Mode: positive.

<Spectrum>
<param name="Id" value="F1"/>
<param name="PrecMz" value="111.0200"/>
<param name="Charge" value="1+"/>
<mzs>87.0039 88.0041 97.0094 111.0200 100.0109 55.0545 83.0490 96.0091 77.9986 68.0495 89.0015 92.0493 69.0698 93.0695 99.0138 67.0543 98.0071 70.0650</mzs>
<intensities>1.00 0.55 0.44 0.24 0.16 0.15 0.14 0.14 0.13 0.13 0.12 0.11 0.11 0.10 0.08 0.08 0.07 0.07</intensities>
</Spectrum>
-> No confident match or formula. tR 448 s.

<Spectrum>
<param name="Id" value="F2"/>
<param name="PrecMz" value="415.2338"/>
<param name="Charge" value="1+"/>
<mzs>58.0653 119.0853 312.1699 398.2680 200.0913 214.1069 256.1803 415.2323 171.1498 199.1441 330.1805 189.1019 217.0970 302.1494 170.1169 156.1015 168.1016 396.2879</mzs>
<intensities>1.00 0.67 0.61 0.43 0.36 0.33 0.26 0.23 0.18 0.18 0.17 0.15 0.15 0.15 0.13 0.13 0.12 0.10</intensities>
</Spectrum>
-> [M+H]+ of C22H30N4O4; a weak lead is Tentoxin, CC(C)CC1NC(=O)C(C)N(C)C(=O)CNC(=O)C(=Cc2ccccc2)N(C)C1=O or something close to it. Likely class: Carboxylic acids and derivatives. (p = 0.70). tR 441 s.
Annotated peaks: 415.2323 C22H31N4O4+ (precursor) | 330.1805 C18H24N3O3+ | 312.1699 C18H22N3O2+ | 302.1494 C16H20N3O3+ | 256.1803 C16H22N3+ | 217.0970 C12H13N2O2+ | 214.1069 C10H16NO4+ | 200.0913 C9H14NO4+ | 199.1441 C10H19N2O2+ | 189.1019 C11H13N2O+ | 171.1498 C9H19N2O+ | 170.1169 C9H16NO2+ | 168.1016 C9H14NO2+ | 156.1015 C8H14NO2+ | 119.0853 C9H11+ | 58.0653 C3H8N+
Chance of each structure for C22H30N4O4 [M+H]+: Tentoxin, CC(C)CC1NC(=O)C(C)N(C)C(=O)CNC(=O)C(=Cc2ccccc2)N(C)C1=O, p=70% | CC(C)CC1NC(=O)C(=Cc2ccccc2)N(C)C(=O)CNC(=O)C(C)N(C)C1=O, p=3% | other, p=27%

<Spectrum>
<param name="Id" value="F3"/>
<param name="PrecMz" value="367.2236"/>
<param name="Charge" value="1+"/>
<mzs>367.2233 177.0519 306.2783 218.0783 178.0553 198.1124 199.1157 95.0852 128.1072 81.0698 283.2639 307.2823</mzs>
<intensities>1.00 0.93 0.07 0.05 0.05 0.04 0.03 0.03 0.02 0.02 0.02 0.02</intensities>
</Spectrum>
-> Ion formula probably C22H32NaO3+. (p = 0.81). tR 447 s.
Annotated peaks: 367.2233 C22H32NaO3+ (precursor) | 177.0519 C8H10NaO3+
Chance of each structure for C22H32O3 [M+Na]+: Tricycloalternarene 4a, COC1CCC(=O)C2=C1OC1(C)CC=C(C(C)CCC=C(C)C)C1C2, p=19% | Tricycloalternarene 4b, COC1CCC2=C(CC3C(C(C)CCC=C(C)C)=CCC3(C)O2)C1=O, p=16% | other, p=65%

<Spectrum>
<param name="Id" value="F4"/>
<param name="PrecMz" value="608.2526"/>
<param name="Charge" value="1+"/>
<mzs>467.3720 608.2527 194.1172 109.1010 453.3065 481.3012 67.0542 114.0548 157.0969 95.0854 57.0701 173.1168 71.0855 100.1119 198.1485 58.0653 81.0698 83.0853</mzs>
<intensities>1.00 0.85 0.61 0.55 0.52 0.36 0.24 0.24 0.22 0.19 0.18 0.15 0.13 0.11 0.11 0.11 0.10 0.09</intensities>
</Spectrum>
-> Fragments with one fitting formula: 173.1168 C9H17O3+, 157.0969 C7H13N2O2+, 114.0548 C5H8NO2+, 109.1010 C8H13+, 100.1119 C6H14N+, 95.0854 C7H11+, 83.0853 C6H11+, 81.0698 C6H9+, 71.0855 C5H11+, 67.0542 C5H7+, 58.0653 C3H8N+, 57.0701 C4H9+. tR 446 s.

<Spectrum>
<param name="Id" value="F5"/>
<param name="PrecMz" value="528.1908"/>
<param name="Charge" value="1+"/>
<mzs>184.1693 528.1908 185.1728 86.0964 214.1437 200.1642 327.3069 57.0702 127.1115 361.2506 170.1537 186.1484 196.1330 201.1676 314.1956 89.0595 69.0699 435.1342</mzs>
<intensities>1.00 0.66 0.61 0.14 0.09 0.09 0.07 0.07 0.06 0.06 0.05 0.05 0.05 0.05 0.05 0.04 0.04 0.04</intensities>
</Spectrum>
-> Fragments with one fitting formula: 170.1537 C10H20NO+, 127.1115 C8H15O+, 86.0964 C5H12N+, 57.0702 C4H9+. tR 442 s.

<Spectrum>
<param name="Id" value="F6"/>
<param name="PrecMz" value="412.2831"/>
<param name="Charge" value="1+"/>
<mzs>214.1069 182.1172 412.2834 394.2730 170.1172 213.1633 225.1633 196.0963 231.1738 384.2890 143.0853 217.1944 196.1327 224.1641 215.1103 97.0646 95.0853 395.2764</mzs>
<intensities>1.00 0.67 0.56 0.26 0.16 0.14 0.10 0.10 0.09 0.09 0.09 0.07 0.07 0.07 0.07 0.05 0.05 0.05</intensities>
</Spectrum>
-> Ion formula C26H38NO3+; adduct and structure open. (p = 0.99). tR 446 s.
Annotated peaks: 412.2834 C26H38NO3+ (precursor) | 394.2730 C26H36NO2+ | 384.2890 C25H38NO2+ | 231.1738 C16H23O+ | 225.1633 C17H21+ | 224.1641 C13H22NO2+ | 217.1944 C16H25+ | 213.1633 C16H21+ | 196.1327 C11H18NO2+ | 196.0963 C10H14NO3+ | 182.1172 C10H16NO2+ | 170.1172 C9H16NO2+ | 143.0853 C11H11+ | 97.0646 C6H9O+ | 95.0853 C7H11+

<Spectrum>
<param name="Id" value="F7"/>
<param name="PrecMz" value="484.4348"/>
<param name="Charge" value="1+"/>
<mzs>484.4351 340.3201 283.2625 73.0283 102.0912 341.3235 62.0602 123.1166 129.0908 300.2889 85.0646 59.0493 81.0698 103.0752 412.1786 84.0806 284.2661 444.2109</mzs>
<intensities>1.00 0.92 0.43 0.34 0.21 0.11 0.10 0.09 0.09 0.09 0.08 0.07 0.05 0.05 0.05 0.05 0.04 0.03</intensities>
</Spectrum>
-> Ion formula probably C29H58NO4+. (p = 0.88). tR 439 s.
Annotated peaks: 484.4351 C29H58NO4+ (precursor) | 340.3201 C21H42NO2+ | 300.2889 C18H38NO2+ | 283.2625 C18H35O2+ | 129.0908 C7H13O2+ | 123.1166 C9H15+ | 103.0752 C5H11O2+ | 102.0912 C5H12NO+ | 85.0646 C5H9O+ | 84.0806 C5H10N+ | 81.0698 C6H9+ | 73.0283 C3H5O2+ | 62.0602 C2H8NO+ | 59.0493 C3H7O+

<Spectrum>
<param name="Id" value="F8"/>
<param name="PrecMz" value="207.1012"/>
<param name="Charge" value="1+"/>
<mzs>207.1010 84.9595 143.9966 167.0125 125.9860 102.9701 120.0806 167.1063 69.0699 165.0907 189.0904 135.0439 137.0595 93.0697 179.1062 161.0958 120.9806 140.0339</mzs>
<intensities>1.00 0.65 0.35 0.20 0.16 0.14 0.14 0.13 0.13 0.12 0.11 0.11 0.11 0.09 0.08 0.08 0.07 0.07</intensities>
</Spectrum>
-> Mass differences fit H2O to 189.0904, CO to 179.1062, C2H2O to 165.0907, CH2O2 to 161.0958. Fragments with one fitting formula: 137.0595 C8H9O2+, 93.0697 C7H9+, 69.0699 C5H9+. tR 439 s.

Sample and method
Sample origin: Alternaria
MS platform: Q Exactive
Preparation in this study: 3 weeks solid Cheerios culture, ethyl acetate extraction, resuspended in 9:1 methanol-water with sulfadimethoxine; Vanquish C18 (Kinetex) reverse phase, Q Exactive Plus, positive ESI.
Extract: ethyl acetate
Method: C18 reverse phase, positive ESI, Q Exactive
Time: 3 weeks
Material: fungal culture extract
Dataset: Chemical and Genetic Fungal Diversity
